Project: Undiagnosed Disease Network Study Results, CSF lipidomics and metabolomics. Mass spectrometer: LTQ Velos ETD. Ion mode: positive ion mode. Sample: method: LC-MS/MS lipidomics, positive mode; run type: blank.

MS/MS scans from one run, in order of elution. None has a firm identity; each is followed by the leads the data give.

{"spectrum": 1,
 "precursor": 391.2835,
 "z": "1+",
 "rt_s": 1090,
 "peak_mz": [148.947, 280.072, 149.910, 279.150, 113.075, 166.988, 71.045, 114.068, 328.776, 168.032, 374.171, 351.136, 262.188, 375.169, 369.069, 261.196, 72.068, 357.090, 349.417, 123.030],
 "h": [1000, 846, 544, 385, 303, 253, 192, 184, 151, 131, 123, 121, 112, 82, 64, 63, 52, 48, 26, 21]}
Best ion formula, uncertain: C24H39O4+. A better scan would help confirm this. Some main peaks are unassigned, so the spectrum may be mixed.

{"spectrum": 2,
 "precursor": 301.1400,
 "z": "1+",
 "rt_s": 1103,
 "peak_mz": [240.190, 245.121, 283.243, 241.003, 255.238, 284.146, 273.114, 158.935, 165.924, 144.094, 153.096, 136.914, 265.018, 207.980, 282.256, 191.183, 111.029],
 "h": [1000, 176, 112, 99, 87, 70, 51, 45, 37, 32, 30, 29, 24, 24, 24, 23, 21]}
Ion formula C16H22NaO4+; adduct and structure open. Another ion of the same compound would help confirm this.

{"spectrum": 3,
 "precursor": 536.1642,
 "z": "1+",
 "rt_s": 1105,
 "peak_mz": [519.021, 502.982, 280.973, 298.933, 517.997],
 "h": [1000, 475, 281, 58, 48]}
Reads as siloxane background ion. A better scan would help confirm this. Confidence 0.93.

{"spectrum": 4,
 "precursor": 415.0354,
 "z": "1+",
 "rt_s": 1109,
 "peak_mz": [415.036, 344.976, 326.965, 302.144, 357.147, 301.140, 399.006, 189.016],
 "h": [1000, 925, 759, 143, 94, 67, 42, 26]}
Reads as inorganic or metal-containing ion. Confidence 0.80.

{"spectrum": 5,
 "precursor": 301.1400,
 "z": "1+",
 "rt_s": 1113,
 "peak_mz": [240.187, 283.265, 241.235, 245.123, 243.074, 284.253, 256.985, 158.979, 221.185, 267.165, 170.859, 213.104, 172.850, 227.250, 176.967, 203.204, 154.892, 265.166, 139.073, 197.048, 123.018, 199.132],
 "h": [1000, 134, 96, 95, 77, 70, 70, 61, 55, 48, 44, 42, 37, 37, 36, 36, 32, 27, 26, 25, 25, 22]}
Best ion formula, uncertain: C16H22NaO4+. Another ion of the same compound would help confirm this.

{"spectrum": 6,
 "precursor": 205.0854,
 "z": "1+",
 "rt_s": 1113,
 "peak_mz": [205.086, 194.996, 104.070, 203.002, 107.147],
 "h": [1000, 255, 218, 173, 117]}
Ion formula C12H13O3+; adduct and structure open. A better scan would help confirm this.

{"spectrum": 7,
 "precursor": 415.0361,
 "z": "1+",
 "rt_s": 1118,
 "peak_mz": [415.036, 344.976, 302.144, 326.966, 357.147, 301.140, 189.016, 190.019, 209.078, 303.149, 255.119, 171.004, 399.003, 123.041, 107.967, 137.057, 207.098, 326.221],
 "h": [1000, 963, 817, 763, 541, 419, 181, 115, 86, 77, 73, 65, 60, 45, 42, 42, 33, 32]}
Reads as inorganic or metal-containing ion. A better scan would help confirm this. Confidence 0.73.

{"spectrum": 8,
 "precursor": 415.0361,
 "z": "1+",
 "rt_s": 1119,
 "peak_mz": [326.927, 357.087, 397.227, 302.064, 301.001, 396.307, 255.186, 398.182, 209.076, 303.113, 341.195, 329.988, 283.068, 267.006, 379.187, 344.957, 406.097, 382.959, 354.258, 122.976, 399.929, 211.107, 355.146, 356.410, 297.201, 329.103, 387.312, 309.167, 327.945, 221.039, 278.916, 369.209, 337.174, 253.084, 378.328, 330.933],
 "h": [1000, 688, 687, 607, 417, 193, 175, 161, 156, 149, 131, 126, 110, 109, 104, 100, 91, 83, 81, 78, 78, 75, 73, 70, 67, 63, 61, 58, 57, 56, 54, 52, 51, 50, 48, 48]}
Reads as inorganic or metal-containing ion. A better scan would help confirm this. Confidence 0.74.

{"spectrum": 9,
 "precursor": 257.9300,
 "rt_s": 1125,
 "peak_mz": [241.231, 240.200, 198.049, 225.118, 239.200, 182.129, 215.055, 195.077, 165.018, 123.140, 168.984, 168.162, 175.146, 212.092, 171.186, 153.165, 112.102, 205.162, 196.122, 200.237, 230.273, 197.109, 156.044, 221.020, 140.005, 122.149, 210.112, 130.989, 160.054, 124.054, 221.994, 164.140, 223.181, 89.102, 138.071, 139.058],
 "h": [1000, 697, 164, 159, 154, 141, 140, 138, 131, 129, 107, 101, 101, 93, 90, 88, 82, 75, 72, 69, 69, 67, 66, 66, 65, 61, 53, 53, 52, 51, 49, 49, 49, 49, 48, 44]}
Not annotated.

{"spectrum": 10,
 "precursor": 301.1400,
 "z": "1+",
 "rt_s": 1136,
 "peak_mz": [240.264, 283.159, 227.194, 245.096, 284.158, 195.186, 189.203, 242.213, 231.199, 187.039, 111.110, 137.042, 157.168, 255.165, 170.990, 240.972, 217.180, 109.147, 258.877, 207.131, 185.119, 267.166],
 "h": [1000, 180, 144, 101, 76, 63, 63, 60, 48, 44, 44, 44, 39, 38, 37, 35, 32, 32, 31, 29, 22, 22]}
Ion formula C16H22NaO4+; adduct and structure open. Another ion of the same compound would help confirm this.

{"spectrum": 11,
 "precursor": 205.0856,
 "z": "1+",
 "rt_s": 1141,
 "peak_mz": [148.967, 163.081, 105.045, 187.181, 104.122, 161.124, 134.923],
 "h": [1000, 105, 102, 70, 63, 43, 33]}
Best ion formula, uncertain: C12H13O3+. A better scan would help confirm this. Some main peaks are unassigned, so the spectrum may be mixed.

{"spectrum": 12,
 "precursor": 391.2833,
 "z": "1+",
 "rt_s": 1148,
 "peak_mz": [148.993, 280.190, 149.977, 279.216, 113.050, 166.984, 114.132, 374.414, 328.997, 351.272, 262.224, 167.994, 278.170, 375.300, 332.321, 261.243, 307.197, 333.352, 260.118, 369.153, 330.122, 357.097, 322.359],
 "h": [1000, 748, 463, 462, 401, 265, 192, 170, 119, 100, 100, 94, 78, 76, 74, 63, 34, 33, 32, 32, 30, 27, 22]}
Best ion formula, uncertain: C24H39O4+. A better scan would help confirm this. Some main peaks are unassigned, so the spectrum may be mixed.

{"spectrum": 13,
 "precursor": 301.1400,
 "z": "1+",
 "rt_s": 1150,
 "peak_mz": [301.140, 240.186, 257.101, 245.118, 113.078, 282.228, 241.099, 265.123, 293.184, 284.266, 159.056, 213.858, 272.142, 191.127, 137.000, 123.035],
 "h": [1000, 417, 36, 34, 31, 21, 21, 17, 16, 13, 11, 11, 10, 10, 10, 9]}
Ion formula C16H22NaO4+; adduct and structure open. Another ion of the same compound would help confirm this.

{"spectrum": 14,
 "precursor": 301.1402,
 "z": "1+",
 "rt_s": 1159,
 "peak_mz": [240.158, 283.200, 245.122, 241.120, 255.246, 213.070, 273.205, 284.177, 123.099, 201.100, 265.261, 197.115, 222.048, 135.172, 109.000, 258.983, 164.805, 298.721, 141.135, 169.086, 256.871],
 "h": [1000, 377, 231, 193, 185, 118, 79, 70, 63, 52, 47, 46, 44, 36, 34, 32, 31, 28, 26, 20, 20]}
Ion formula C16H22NaO4+; adduct and structure open. Another ion of the same compound would help confirm this.

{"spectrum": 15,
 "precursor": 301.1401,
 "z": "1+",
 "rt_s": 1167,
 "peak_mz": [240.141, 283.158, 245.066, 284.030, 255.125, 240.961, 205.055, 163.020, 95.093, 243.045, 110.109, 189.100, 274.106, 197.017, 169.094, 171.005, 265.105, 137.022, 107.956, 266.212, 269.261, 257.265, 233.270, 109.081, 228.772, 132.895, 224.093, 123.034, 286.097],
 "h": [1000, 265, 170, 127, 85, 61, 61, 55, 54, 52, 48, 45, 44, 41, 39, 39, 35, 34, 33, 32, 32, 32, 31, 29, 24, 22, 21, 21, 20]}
Ion formula C16H22NaO4+; adduct and structure open. Another ion of the same compound would help confirm this.
